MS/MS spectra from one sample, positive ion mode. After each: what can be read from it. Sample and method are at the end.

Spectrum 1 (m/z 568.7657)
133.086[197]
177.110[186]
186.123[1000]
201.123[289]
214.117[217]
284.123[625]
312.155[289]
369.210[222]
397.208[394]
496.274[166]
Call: Low-mass fragments fit 133.086 C6H13O3+. Possible markers: 133.086 (polyethylene glycol unit). Retention time: 6.5 min.

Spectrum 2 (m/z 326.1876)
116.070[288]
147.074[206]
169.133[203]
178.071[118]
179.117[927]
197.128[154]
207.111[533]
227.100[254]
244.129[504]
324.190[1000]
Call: Low-mass fragments fit 169.133 C9H17N2O+, 116.070 C5H10NO2+. Retention time: 6.9 min.

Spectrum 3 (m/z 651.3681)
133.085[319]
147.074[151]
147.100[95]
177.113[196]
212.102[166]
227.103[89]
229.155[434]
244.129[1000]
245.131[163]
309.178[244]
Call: Likely formula C31H50N6O9 ([M+H]+, ion C31H51N6O9+). This scan alone may not settle the call. Confidence 0.78. Retention time: 6.9 min.
Fragment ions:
244.129 = C10H18N3O4+
229.155 = C11H21N2O3+
212.102 = C9H14N3O3+
147.100 = C7H15O3+

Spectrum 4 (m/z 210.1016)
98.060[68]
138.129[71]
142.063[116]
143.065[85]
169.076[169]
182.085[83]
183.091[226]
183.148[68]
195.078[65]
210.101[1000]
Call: Best ion formula, uncertain: C13H12N3+. Retention time: 6.9 min.

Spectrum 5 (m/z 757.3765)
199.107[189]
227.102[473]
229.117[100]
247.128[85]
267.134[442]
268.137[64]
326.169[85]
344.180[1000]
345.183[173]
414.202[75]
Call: Best ion formula, uncertain: C37H53N6O11+. Confidence 0.78. Retention time: 6.8 min.
Fragment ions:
344.180 = C15H26N3O6+
326.169 = C15H24N3O5+
229.117 = C10H17N2O4+
199.107 = C9H15N2O3+

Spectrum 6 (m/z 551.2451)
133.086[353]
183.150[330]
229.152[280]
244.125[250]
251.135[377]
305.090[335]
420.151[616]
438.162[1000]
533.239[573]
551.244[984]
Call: Likely formula C27H36N4O7 ([M+Na]+, ion C27H36N4NaO7+). This scan alone may not settle the call. Confidence 0.78. Retention time: 6.5 min.
Fragment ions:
551.244 = precursor
420.151 = C21H23N3NaO5+
251.135 = C11H20N2NaO3+
244.125 = C8H19N3NaO4+
229.152 = C9H22N2NaO3+

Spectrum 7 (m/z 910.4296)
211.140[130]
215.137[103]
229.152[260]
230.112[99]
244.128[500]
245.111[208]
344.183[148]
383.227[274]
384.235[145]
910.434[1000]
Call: Unknown. Retention time: 6.9 min.

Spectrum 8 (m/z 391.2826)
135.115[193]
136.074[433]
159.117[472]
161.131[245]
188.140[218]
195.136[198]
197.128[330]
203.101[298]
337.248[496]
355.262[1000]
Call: Ion formula C24H39O4+; adduct and structure open. Retention time: 7.0 min.

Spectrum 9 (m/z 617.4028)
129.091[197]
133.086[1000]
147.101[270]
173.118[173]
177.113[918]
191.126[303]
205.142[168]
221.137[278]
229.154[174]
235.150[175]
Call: Low-mass fragments fit 147.101 C7H15O3+, 133.086 C6H13O3+, 129.091 C7H13O2+. Possible markers: 133.086 (polyethylene glycol unit). Retention time: 6.7 min.

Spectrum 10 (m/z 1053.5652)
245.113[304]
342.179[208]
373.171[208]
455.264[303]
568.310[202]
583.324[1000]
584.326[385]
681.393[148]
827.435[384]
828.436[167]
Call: Tentatively Taurocholic acid, CC(CCC(=O)NCCS(=O)(=O)O)C1CCC2C3C(O)CC4CC(O)CCC4(C)C3CC(O)C12C or a related isomer (C26H45NO7S, [2M+Na]+). This ion alone may not settle the call. Confidence 0.61. Retention time: 6.6 min.

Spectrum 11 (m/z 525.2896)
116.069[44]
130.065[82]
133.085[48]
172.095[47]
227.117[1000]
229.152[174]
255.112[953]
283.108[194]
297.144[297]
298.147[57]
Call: Best ion formula, uncertain: C25H41N4O8+. Confidence 0.61. Retention time: 6.5 min.
Fragment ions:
297.144 = C14H21N2O5+
283.108 = C16H15N2O3+
255.112 = C15H15N2O2+
229.152 = C11H21N2O3+
227.117 = C14H15N2O+
133.085 = C6H13O3+
130.065 = C9H8N+
116.069 = C5H10NO2+

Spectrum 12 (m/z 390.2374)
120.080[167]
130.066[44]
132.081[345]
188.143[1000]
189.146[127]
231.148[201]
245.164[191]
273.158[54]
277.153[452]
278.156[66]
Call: Best ion formula, uncertain: C21H32N3O4+. Confidence 0.78. Retention time: 6.6 min.
Fragment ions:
277.153 = C15H21N2O3+
273.158 = C16H21N2O2+
245.164 = C15H21N2O+
231.148 = C14H19N2O+
188.143 = C13H18N+
132.081 = C9H10N+
120.080 = C8H10N+

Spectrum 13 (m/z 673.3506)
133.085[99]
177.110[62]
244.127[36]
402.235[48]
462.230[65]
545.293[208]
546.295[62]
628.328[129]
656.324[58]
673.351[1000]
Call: Likely formula C31H50N6O9 ([M+Na]+, ion C31H50N6NaO9+). Confidence 0.74. Retention time: 6.9 min.
Fragment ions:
673.351 = precursor
656.324 = C31H47N5NaO9+
628.328 = C30H47N5NaO8+
462.230 = C20H33N5NaO6+
244.127 = C10H18N3O4+

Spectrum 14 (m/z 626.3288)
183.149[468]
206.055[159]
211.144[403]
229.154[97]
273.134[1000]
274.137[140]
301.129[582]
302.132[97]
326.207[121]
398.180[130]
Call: Likely formula C31H43N7O7 ([M+H]+, ion C31H44N7O7+). Confidence 0.85. Retention time: 6.5 min.
Fragment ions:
398.180 = C20H24N5O4+
229.154 = C11H21N2O3+
211.144 = C11H19N2O2+
206.055 = C9H8N3O3+
183.149 = C10H19N2O+

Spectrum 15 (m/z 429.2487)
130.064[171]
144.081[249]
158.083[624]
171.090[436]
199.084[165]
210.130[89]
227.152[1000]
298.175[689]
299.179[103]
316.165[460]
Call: Likely formula C23H32N4O4 ([M+H]+, ion C23H33N4O4+). Confidence 0.82. Retention time: 6.5 min.
Fragment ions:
316.165 = C17H22N3O3+
298.175 = C14H24N3O4+
227.152 = C15H19N2+
199.084 = C9H13NO4+•
171.090 = C11H11N2+
158.083 = C10H10N2+•
144.081 = C10H10N+
130.064 = C9H8N+

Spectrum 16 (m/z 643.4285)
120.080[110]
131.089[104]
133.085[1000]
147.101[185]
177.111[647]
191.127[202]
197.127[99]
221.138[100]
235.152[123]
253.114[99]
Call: Low-mass fragments fit 120.080 C8H10N+. Retention time: 6.8 min.

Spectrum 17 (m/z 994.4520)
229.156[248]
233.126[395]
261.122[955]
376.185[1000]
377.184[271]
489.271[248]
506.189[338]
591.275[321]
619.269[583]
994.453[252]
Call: Best ion formula, uncertain: C47H64N9O15+. Confidence 0.61. Retention time: 6.8 min.
Fragment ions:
994.453 = precursor
261.122 = C14H17N2O3+
229.156 = C14H19N3+•

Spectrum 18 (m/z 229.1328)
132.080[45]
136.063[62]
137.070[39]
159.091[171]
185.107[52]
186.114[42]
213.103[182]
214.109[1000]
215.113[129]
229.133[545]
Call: Likely Aureusimine B, CC(C)c1ncc(Cc2ccccc2)[nH]c1=O (C14H16N2O, [M+H]+). Confidence 0.72. Retention time: 6.8 min.
Structure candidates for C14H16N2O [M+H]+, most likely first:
Aureusimine B, CC(C)c1ncc(Cc2ccccc2)[nH]c1=O 0.72
other 0.28
Fragment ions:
229.133 = precursor
214.109 = C13H14N2O+•
185.107 = C12H13N2+
159.091 = C10H11N2+
132.080 = C9H10N+

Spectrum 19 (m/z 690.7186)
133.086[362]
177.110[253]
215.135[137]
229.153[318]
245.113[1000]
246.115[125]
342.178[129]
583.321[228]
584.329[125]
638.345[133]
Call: Low-mass fragments fit 133.086 C6H13O3+. Possible markers: 133.086 (polyethylene glycol unit). Retention time: 6.5 min.

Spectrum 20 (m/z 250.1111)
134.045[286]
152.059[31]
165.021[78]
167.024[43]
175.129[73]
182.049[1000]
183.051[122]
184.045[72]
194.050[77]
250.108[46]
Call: Tentatively N-(3-methylbut-2-enyl)-2-methylsulfanyl-7H-purin-6-amine, CSc1nc(NCC=C(C)C)c2[nH]cnc2n1 (C11H15N5S, [M+H]+). This scan alone may not settle the call. Confidence 0.53. Retention time: 6.8 min.
Structure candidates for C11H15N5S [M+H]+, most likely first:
N-(3-methylbut-2-enyl)-2-methylsulfanyl-7H-purin-6-amine, CSc1nc(NCC=C(C)C)c2[nH]cnc2n1 0.53
other 0.47
Fragment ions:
182.049 = C6H8N5S+
134.045 = C5H4N5+

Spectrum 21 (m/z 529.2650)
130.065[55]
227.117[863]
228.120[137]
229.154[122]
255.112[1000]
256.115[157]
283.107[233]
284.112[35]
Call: Best ion formula, uncertain: C27H37N4O7+. This ion alone may not settle the call. Confidence 0.72. Retention time: 6.5 min.
Fragment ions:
283.107 = C16H15N2O3+
255.112 = C15H15N2O2+
229.154 = C11H21N2O3+
227.117 = C14H15N2O+
130.065 = C9H8N+

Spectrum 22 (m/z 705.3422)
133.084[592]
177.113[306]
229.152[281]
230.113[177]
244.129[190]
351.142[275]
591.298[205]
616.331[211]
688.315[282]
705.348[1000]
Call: Precursor loses NH3 to 688.315. Retention time: 7.0 min.

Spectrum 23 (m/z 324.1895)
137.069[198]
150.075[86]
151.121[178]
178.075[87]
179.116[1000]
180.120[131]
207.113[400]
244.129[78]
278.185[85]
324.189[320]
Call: Likely formula C16H25N3O4 ([M+H]+, ion C16H26N3O4+). This scan alone may not settle the call. Confidence 0.83. Retention time: 6.9 min.
Fragment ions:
324.189 = precursor
278.185 = C15H24N3O2+
244.129 = C10H18N3O4+
207.113 = C11H15N2O2+
179.116 = C10H15N2O+
150.075 = C5H12NO4+
137.069 = C7H9N2O+

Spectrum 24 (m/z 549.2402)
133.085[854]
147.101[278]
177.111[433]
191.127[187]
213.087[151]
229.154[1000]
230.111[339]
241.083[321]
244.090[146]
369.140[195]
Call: Low-mass fragments fit 133.085 C6H13O3+. Possible markers: 133.085 (polyethylene glycol unit). Retention time: 6.7 min.

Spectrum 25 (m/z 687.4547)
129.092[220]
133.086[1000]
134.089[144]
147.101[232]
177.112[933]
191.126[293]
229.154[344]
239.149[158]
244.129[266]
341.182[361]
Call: Low-mass fragments fit 133.086 C6H13O3+. Possible markers: 133.086 (polyethylene glycol unit). Ranked ion formulas (unconfirmed): C39H63N2O8+ 0.12. Retention time: 6.7 min.

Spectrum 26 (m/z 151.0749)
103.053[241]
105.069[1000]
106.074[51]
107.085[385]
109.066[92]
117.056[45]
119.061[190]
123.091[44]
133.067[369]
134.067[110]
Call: Best ion formula, uncertain: C9H11O2+. The call may need more than this one scan. Confidence 0.75. Retention time: 6.7 min.
Fragment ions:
107.085 = C8H11+
105.069 = C8H9+
103.053 = C8H7+

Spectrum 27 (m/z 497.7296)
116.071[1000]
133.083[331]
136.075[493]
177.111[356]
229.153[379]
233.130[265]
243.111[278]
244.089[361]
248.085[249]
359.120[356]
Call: Low-mass fragments fit 116.071 C5H10NO2+. Retention time: 6.9 min.

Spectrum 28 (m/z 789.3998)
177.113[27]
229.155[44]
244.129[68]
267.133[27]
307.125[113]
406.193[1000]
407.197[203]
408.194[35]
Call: Best ion formula, uncertain: C36H58N6NaO12+. Confidence 0.51. Retention time: 6.5 min.

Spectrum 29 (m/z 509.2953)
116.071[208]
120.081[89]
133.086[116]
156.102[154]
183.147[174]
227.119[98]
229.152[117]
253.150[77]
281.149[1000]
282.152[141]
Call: Low-mass fragments fit 156.102 C8H14NO2+, 133.086 C6H13O3+, 120.081 C8H10N+. Retention time: 6.6 min.

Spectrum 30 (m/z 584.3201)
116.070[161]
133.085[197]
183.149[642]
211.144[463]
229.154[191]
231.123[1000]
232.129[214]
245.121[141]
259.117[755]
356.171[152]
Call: Low-mass fragments fit 116.070 C5H10NO2+. Retention time: 6.5 min.

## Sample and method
Organism: Staphylococcus aureus
Acquired on: maXis
Preparation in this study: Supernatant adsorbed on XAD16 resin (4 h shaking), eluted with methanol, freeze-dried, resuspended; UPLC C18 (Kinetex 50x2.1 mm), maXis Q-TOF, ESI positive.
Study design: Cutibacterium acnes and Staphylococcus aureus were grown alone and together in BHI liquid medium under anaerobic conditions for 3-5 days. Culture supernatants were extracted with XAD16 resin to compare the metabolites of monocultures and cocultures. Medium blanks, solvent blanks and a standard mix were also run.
Medium: BHI liquid medium
Treatment: monoculture
Strain: JE2
Setting: anaerobic culture
Method: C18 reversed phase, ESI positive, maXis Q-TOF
Material: culture supernatant XAD16 extract
Dataset: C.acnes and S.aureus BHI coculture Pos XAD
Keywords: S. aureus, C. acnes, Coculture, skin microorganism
